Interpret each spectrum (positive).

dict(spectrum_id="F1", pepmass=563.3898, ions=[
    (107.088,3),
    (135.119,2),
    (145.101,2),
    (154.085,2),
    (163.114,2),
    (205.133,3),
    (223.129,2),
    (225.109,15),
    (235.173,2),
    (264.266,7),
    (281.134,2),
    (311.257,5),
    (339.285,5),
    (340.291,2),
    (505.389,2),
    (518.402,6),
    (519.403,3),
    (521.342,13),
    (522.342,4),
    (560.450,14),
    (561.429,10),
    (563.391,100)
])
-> Best ion formula, uncertain: C31H56NaO7+. A better scan would help confirm this. Retention 499 s.

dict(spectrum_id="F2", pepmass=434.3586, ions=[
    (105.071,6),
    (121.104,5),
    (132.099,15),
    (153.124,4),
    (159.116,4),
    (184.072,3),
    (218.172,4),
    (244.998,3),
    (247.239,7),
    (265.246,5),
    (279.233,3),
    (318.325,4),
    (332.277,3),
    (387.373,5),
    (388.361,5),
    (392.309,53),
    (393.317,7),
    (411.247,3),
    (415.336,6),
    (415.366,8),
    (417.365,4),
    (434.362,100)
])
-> Best ion formula, uncertain: C25H49NNaO3+. Another ion of the same compound would help confirm this. Retention 500 s.

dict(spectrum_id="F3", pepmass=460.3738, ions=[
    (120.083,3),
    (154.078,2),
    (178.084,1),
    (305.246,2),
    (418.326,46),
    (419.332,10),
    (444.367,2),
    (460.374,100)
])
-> Ranked ion formulas (unconfirmed): C24H50N3O5+, score 0.08. Retention 502 s.

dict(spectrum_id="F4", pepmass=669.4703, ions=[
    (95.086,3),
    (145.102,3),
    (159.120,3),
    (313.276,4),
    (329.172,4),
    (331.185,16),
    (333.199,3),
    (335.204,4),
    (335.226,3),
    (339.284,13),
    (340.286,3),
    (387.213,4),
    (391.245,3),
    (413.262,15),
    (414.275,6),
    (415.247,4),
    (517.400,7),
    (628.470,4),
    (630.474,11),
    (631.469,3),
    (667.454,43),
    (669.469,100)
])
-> By mass alone: 145.102 C11H13+, 95.086 C7H11+. Retention 507 s.

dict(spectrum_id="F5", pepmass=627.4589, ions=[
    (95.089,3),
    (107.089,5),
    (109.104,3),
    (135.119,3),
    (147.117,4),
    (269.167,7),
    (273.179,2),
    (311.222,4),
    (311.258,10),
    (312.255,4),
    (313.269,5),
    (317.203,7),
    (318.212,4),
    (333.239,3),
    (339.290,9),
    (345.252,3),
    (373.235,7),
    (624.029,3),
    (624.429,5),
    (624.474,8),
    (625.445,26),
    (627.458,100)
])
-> Best ion formula, uncertain: C39H63O6+. A better scan would help confirm this. Retention 510 s.

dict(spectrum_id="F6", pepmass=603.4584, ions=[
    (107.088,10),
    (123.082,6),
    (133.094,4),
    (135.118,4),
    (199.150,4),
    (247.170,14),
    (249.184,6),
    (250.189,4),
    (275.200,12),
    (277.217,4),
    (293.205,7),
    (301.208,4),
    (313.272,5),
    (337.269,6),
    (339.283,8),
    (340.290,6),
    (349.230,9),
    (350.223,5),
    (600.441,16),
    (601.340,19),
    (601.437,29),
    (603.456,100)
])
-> By mass alone: 135.118 C10H15+. Retention 513 s.

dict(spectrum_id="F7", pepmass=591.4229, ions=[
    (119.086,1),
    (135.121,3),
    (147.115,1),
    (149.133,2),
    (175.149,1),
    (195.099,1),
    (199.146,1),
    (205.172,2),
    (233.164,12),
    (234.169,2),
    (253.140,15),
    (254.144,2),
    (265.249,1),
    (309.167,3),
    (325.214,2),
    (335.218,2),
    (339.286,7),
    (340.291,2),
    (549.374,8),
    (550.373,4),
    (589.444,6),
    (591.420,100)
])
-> By mass alone: 149.133 C11H17+, 119.086 C9H11+. Retention 514 s.

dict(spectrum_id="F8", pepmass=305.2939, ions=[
    (95.061,14,"C5H7N2+"),
    (96.067,1),
    (107.063,1),
    (108.071,1),
    (109.077,1,"C6H9N2+"),
    (120.085,1),
    (121.078,1),
    (122.088,1),
    (123.094,2),
    (134.105,1),
    (135.089,1),
    (136.103,1),
    (150.115,1),
    (167.995,1),
    (248.222,1),
    (260.239,1),
    (262.254,1),
    (276.268,1,"C19H34N+ loss of CH3N"),
    (277.267,2),
    (288.251,1),
    (288.276,1),
    (305.293,100,"precursor")
])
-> Best ion formula, uncertain: C20H37N2+. A better scan would help confirm this. Retention 518 s.
Structure candidates for C20H36N2 [M+H]+, most likely first: 4-N-tetradecylbenzene-1,4-diamine, CCCCCCCCCCCCCCNc1ccc(N)cc1 (0.31); something else (0.69)

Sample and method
Source given for the study: animalia
MS platform: maXis
Preparation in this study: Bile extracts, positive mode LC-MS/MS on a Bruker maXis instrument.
Material: bile
Method: positive mode LC-MS/MS, maXis
Data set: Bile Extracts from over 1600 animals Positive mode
Keywords: Bile Acids, Animals, Bile Salts
Accession: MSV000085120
